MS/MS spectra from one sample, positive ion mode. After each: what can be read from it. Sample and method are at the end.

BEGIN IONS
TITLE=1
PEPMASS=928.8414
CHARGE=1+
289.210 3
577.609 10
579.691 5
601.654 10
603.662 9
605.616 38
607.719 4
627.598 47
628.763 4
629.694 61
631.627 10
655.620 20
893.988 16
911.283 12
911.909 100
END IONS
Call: Ion formula probably C59H110NO6+. tR 4500 s.
Assigned peaks: 627.598: C39H79O5+

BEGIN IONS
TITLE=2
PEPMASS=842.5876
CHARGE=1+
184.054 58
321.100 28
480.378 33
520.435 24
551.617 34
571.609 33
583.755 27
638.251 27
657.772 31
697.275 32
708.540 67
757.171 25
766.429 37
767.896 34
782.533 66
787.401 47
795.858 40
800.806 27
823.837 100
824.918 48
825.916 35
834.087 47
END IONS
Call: Ion formula probably C50H76N5O6+. This ion alone may not settle the call. tR 5155 s.

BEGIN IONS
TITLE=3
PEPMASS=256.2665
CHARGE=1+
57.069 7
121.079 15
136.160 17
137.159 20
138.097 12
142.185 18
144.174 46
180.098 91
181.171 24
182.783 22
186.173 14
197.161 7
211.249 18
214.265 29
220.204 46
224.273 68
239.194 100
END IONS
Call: Ion formula probably C16H34NO+. This scan alone may not settle the call. Much of the strong signal is not assigned to this ion. tR 4857 s.

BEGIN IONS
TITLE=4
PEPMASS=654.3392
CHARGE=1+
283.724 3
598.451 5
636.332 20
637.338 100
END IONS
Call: Precursor loses H2O to 636.332. Formula candidates: C33H53NO10P+ 0.16. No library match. tR 5103 s.

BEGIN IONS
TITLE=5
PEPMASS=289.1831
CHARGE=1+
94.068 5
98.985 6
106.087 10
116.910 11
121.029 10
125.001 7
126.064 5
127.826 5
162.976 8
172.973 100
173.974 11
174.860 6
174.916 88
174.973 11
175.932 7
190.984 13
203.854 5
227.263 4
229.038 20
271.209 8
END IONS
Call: Low-mass fragments fit 106.087 C4H12NO2+, 94.068 C6H8N+. Formula: undetermined. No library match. tR 4928 s.

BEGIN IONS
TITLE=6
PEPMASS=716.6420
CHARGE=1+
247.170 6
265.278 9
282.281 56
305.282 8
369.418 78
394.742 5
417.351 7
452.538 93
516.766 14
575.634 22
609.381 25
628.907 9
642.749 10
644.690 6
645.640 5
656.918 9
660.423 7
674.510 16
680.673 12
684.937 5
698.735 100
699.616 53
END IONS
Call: Precursor loses NH3 to 699.616, HCl to 680.673. Formula: undetermined. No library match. tR 4529 s.

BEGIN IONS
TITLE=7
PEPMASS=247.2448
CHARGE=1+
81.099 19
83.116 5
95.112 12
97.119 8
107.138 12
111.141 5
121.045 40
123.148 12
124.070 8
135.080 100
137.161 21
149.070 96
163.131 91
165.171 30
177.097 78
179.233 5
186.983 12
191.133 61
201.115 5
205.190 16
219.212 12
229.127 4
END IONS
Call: The ion is C18H31+. This scan alone may not settle the call. Much of the strong signal is not assigned to this ion. tR 5110 s.

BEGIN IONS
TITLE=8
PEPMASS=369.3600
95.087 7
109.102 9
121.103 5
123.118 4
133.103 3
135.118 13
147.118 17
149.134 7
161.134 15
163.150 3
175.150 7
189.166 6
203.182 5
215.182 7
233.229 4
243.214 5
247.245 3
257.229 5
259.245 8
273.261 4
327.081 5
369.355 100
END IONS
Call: Formula: undetermined. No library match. tR 4736 s.

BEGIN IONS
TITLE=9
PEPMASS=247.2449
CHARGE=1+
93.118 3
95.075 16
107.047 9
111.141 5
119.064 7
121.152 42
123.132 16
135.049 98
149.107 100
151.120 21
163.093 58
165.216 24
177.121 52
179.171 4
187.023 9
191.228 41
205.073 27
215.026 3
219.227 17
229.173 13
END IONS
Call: The ion is C18H31+. This scan alone may not settle the call. Much of the strong signal is not assigned to this ion. tR 4778 s.

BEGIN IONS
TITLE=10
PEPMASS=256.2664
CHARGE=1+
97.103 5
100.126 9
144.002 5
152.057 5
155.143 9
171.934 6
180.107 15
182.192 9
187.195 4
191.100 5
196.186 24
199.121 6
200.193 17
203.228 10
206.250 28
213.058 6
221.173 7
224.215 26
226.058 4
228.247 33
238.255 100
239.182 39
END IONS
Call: Precursor loses H2O to 238.255. Low-mass fragments fit 97.103 C7H13+. Formula: undetermined. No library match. tR 5122 s.

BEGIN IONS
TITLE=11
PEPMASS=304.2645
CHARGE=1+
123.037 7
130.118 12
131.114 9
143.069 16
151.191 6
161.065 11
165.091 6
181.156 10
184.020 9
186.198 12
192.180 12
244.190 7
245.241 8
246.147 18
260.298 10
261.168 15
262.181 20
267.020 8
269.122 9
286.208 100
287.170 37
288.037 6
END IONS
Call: The ion is C18H35NNaO+. This ion alone may not settle the call. Much of the strong signal is not assigned to this ion. tR 4900 s.

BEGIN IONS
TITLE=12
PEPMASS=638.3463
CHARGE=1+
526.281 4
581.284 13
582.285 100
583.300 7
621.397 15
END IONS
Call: Precursor loses C4H8 to 582.285. Formula candidates: C29H52NO14+ 0.10. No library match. tR 5172 s.

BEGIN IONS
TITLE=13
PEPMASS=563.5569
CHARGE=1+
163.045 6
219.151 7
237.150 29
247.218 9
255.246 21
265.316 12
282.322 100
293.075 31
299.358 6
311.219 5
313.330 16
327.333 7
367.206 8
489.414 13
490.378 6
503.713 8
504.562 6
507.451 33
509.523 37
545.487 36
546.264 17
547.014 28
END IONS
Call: Ion formula probably C36H71N2O2+. This ion alone may not settle the call. tR 4743 s.

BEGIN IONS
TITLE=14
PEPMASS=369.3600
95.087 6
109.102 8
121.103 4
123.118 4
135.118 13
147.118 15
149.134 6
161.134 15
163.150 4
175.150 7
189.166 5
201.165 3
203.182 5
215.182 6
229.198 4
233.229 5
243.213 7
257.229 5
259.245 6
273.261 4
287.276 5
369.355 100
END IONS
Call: Formula: undetermined. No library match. tR 4670 s.

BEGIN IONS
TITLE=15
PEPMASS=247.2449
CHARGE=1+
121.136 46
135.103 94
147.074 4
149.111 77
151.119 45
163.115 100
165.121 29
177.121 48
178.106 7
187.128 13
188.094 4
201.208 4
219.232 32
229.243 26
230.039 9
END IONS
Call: The ion is C18H31+. This scan alone may not settle the call. Much of the strong signal is not assigned to this ion. tR 5043 s.

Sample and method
Organism: Mus musculus
Acquired on: LTQ Orbitrap Velos
Preparation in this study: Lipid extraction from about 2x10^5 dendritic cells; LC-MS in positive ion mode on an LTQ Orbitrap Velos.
Method: lipidomics, positive mode, LTQ Orbitrap Velos
Treatment: West Nile virus wild type (WNV-NY)
Material: dendritic cells
Time: 12 h
Title: Mouse dendritic cell lipidome response to wild-type West Nile virus (WNV-NY)
